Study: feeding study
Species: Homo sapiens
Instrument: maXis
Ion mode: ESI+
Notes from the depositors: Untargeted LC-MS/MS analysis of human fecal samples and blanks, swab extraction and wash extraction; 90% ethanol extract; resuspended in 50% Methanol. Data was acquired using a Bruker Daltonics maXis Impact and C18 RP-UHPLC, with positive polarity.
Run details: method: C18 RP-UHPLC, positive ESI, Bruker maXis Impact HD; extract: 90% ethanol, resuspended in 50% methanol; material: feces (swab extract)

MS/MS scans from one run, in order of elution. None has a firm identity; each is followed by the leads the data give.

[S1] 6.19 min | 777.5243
371.256/999 C24H35O3+,373.271/638 C24H37O3+,355.261/497 C24H35O2+,325.250/425 C23H33O+
309.256/360 C23H33+,133.086/277,372.259/269,391.282/208 C24H39O4+
353.245/179 C24H33O2+,387.208/176 C30H27+,89.060/159,337.247/145
124.080/137,374.276/130,389.267/128 C24H37O4+,356.263/128
123.041/125,310.260/103
Interpretation: Best ion formula, uncertain: C48H73O8+. This scan alone may not settle the call.

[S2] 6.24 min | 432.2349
119.085/999 C9H11+,135.080/795 C9H11O+,107.085/329 C8H11+,145.100/181 C11H13+
123.079/164 C8H11O+,395.298/133,120.087/121,133.101/118 C10H13+
227.179/112 C17H23+,157.016/101,123.041/100,105.070/98 C8H9+
149.097/96 C10H13O+,165.087/96,185.132/94 C14H17+,159.116/89 C12H15+
97.063/86 C6H9O+,147.117/82 C11H15+
Interpretation: Best ion formula, uncertain: C24H34NO6+.

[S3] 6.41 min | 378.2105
357.277/999,358.280/996,147.116/909 C11H15+,135.115/754 C10H15+
161.132/666 C12H17+,121.101/599 C9H13+,215.179/593 C16H23+,95.086/556 C7H11+
119.085/530 C9H11+,175.147/529 C13H19+,133.101/525 C10H13+,107.085/504 C8H11+
105.069/480 C8H9+,159.116/440 C12H15+,201.164/422 C15H21+,149.060/404 C9H9O2+
187.147/390 C14H19+,149.133/367 C11H17+
Interpretation: Best ion formula, uncertain: C17H32NO8+. The call may need more than this one scan.

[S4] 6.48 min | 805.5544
415.281/999,413.264/991,414.267/287,416.282/241
357.279/163,433.289/122,133.085/60,358.285/56
434.292/49,89.060/46,415.193/43 C27H27O4+,177.111/40
137.056/37,123.041/35,209.076/34,181.082/33
413.179/33,803.401/31
Interpretation: [M+Na]+ of C48H78O8; a weak lead is CC(CCC(=O)O)C1CCC2C3C(O)CC4CC(OC(=O)CCC(C)C5CCC6C7C(O)CC8CC(O)CCC8(C)C7CC(O)C56C)CCC4(C)C3CCC12C or something close to it. Another ion of the same compound would help confirm this.

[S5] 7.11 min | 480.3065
339.288/999 C21H39O3+,340.291/248,165.091/222 C10H13O2+,123.083/143
308.294/137 C20H38NO+,123.040/134,237.108/84,95.085/75 C7H11+
109.101/68 C8H13+,149.133/65 C11H17+,209.077/63,313.275/57 C19H37O3+
107.083/56 C8H11+,181.084/56 C10H13O3+,177.089/55 C11H13O2+,295.150/54
341.298/54,139.005/51
Interpretation: Tentatively the lipid LPE 18:1 (C23H46NO7P, [M+H]+).

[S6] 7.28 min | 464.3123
292.299/999 C20H38N+,310.309/307 C20H40NO+,293.303/218,165.091/126 C10H13O2+
123.042/110,209.079/100,155.010/79 C3H8O5P+,464.310/77 precursor
98.983/73 H4O4P+,123.079/72 C8H11O+,311.312/71,446.304/69 C23H45NO5P+ (loss of H2O)
149.097/62 C10H13O+,109.103/60 C8H13+,193.083/60,461.318/58
97.101/57 C7H13+,169.085/57 C9H13O3+
Interpretation: Likely the lipid LPE O-18:2 (C23H46NO6P, [M+H]+).

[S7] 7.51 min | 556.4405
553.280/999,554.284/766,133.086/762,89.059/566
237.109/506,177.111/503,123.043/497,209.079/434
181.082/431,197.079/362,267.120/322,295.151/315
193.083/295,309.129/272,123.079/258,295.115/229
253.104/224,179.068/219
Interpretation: Best ion formula, uncertain: C28H62NO9+.

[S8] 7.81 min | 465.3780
165.091/999 C10H13O2+,133.086/128,166.095/120,89.061/107
137.097/74 C9H13O+,205.123/62 C13H17O2+,85.103/40,139.077/34
109.101/32,121.100/32,123.083/29,251.128/29
193.084/27,463.288/27,177.111/27,221.115/25
237.110/25,445.372/25
Interpretation: Best ion formula, uncertain: C25H53O7+. This scan alone may not settle the call.
Structure candidates for C25H52O7 [M+H]+, most likely first: CCCCCCCCCCCCCOCCOCCOCCOCCOCCOCCO (31%); CC(C)CCCCCCCCCCOCCOCCOCCOCCOCCOCCO (3%); not listed (66%)

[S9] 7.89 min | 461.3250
165.091/999 C10H13O2+,458.353/219,166.094/103,137.095/85 C9H13O+
145.101/72 C11H13+,309.258/69 C23H33+,355.262/54 C24H35O2+,459.311/52
459.345/49,149.134/47 C11H17+,123.080/40 C8H11O+,337.250/36
137.058/35,89.060/33,255.122/33,183.063/32
329.160/30,149.096/30
Interpretation: Best ion formula, uncertain: C28H45O5+.

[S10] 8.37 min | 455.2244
123.042/999,209.077/818 C9H14NaO4+,97.064/637,181.084/637
121.064/571,223.096/550,267.122/541,251.123/530 C12H20NaO4+
455.226/491 precursor,179.104/463 C9H16NaO2+,183.061/441 C7H12NaO4+,325.162/436
193.084/414,137.058/408 C6H10NaO2+,235.133/408 C14H19O3+,179.067/406 C8H12NaO3+
123.080/384 C8H11O+,195.100/371
Interpretation: Best ion formula, uncertain: C21H36NaO9+. This scan alone may not settle the call.
